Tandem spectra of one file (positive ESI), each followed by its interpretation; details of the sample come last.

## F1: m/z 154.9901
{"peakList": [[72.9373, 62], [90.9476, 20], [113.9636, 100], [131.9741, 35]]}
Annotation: Likely inorganic or metal-containing ion. (p = 0.80). tR 351 s.

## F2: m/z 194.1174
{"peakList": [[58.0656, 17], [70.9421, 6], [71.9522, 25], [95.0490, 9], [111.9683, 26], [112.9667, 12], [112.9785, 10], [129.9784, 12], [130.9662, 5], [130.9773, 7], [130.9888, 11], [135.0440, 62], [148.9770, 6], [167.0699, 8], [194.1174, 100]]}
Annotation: Ion C11H16NO2+, likely [M]+ of C11H16NO2; structure open. tR 336 s.

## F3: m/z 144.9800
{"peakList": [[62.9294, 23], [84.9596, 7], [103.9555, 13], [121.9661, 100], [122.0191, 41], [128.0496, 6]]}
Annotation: Likely inorganic or metal-containing ion. (p = 0.80). tR 353 s.

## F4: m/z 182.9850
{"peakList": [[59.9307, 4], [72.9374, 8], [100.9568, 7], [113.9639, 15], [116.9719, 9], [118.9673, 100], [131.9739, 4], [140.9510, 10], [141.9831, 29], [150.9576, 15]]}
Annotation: Likely inorganic or metal-containing ion. (p = 0.80). tR 368 s.

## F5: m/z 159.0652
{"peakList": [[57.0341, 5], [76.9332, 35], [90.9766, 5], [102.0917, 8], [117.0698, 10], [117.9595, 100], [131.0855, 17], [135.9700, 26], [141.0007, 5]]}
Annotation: Likely inorganic or metal-containing ion. A better scan would help confirm this. (p = 0.78). tR 354 s.

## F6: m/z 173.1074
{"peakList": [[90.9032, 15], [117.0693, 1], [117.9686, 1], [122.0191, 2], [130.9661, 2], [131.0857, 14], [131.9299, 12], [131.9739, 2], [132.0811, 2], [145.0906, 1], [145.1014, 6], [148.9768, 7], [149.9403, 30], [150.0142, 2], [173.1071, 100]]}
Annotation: Likely inorganic or metal-containing ion. A better scan would help confirm this. (p = 0.78). tR 379 s.

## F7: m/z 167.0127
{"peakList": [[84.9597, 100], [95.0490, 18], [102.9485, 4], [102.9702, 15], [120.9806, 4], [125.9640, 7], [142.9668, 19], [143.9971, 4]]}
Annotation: Likely inorganic or metal-containing ion. (p = 0.80). tR 338 s.

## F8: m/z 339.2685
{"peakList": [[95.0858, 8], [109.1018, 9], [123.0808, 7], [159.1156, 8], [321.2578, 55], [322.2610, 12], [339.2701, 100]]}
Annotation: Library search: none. Ranked ion formulas (unconfirmed): C24H35O+ (58% of fragment height). Assuming C24H35O+: assigned ions: 321.2578 C24H33+, 123.0808 C8H11O+, 109.1018 C8H13+, 95.0858 C7H11+. Neutral losses: H2O to 321.2578. tR 353 s.

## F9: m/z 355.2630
{"peakList": [[55.9118, 5], [81.0702, 7, "C6H9+"], [105.0697, 6, "C8H9+"], [107.0854, 11, "C8H11+"], [109.1012, 25, "C8H13+"], [135.1169, 9, "C10H15+"], [159.1165, 12, "C12H15+ (loss of C12H20O2)"], [160.1070, 6], [179.0335, 8], [319.2471, 6], [355.2628, 100, "C24H35O2+ precursor"]]}
Annotation: Tentative composition C24H35O2+. (p = 0.69). tR 366 s.
Possible structures for C24H34O2 [M+H]+ (probability): Mooloolabene A, CC1(C)CCCC2(C)C3CCC4(C)C(C=O)C(C=O)=CCC4C3=CCC12, p=22%; CC1(C)CCCC2(C)C3CCC4(C)C(CC=C5COC(=O)C54)C3=CCC12, p=4%; other, p=74%

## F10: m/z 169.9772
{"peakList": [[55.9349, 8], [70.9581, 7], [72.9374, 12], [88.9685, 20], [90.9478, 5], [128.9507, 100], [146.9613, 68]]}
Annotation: Likely inorganic or metal-containing ion. (p = 0.80). tR 374 s.

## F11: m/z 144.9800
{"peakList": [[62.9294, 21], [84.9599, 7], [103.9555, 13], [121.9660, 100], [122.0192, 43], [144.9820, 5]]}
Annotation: Likely inorganic or metal-containing ion. (p = 0.80). tR 342 s.

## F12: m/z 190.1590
{"peakList": [[52.9238, 2], [69.0702, 2, "C5H9+ (loss of C8H11N)"], [91.0538, 3, "C7H7+ (loss of C6H13N)"], [95.0857, 6, "C7H11+ (loss of C6H9N)"], [121.1014, 5, "C9H13+ (loss of C4H7N)"], [133.1012, 3, "C10H13+ (loss of C3H7N)"], [135.1172, 3, "C10H15+ (loss of C3H5N)"], [147.1166, 4, "C11H15+ (loss of C2H5N)"], [148.1123, 12, "C10H14N+ (loss of C3H6)"], [149.0237, 17], [190.1586, 100, "C13H20N+ precursor"]]}
Annotation: The ion is C13H20N+. (p = 0.97). tR 378 s.
Possible structures for C13H19N [M+H]+ (probability): C=C1CCC(C)C(C)(C)C1C=CC#N, p=6%; CC1(C)CCC=C2CC(C#N)CCC21, p=4%; N-(1-phenylpropan-2-yl)but-3-en-1-amine, C=CCCNC(C)Cc1ccccc1, p=4%; other, p=86%

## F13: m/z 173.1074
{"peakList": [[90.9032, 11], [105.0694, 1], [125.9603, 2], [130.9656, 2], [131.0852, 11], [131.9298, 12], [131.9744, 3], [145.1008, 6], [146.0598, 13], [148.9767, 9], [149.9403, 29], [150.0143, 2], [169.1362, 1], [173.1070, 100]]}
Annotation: Likely inorganic or metal-containing ion. A better scan would help confirm this. (p = 0.78). tR 354 s.

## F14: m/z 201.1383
{"peakList": [[93.0816, 1], [105.0700, 2, "C8H9+ (loss of C5H8N2)"], [131.0856, 2, "C10H11+ (loss of C3H6N2)"], [145.1017, 8, "C11H13+ (loss of C2H4N2)"], [151.0854, 1], [155.9750, 2], [159.1175, 9, "C12H15+ (loss of CH2N2)"], [173.1336, 2], [201.1394, 100, "C13H17N2+ precursor"]]}
Annotation: Ion C13H17N2+, likely [M+H]+ of C13H16N2; structure open. (p = 0.85). tR 353 s.

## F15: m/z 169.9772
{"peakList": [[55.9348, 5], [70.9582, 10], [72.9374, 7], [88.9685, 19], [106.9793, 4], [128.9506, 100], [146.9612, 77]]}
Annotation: Likely inorganic or metal-containing ion. (p = 0.80). tR 339 s.

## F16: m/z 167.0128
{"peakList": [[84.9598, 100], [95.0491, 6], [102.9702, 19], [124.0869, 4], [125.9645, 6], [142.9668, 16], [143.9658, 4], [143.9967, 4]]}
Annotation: Likely inorganic or metal-containing ion. (p = 0.80). tR 365 s.

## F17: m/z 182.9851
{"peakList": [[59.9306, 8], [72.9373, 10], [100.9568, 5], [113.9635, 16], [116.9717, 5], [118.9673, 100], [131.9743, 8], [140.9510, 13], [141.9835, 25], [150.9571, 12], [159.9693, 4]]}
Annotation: Likely inorganic or metal-containing ion. (p = 0.80). tR 341 s.

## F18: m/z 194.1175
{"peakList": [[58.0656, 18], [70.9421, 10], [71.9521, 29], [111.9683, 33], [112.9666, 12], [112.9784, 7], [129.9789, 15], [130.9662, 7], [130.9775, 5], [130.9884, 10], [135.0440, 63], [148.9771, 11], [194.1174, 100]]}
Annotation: Ion C11H16NO2+, likely [M]+ of C11H16NO2; structure open. tR 372 s.

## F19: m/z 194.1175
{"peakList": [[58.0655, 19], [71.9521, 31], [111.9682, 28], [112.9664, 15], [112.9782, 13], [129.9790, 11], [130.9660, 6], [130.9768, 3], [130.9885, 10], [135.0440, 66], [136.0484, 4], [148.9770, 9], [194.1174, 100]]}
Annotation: Ion C11H16NO2+, likely [M]+ of C11H16NO2; structure open. tR 362 s.

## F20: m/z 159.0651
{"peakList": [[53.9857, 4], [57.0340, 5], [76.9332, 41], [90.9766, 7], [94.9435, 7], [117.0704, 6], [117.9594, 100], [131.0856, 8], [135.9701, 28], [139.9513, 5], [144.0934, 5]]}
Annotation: Likely inorganic or metal-containing ion. (p = 0.80). tR 378 s.

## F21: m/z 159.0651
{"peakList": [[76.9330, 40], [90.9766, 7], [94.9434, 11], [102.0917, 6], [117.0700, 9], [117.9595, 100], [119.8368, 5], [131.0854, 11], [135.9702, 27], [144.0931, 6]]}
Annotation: Likely inorganic or metal-containing ion. A better scan would help confirm this. (p = 0.78). tR 341 s.

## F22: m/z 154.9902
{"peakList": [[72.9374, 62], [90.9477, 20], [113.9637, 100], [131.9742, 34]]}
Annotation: Likely inorganic or metal-containing ion. (p = 0.80). tR 362 s.

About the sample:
Sample origin: Rattus
Acquired on: Q Exactive
Study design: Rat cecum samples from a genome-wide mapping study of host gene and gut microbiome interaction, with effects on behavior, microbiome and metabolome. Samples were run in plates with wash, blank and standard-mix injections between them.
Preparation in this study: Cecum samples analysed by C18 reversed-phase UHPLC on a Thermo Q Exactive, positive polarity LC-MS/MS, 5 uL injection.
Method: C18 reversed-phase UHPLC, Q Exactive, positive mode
Material: cecum
Data set: SEED - Rat Cecum
Accession: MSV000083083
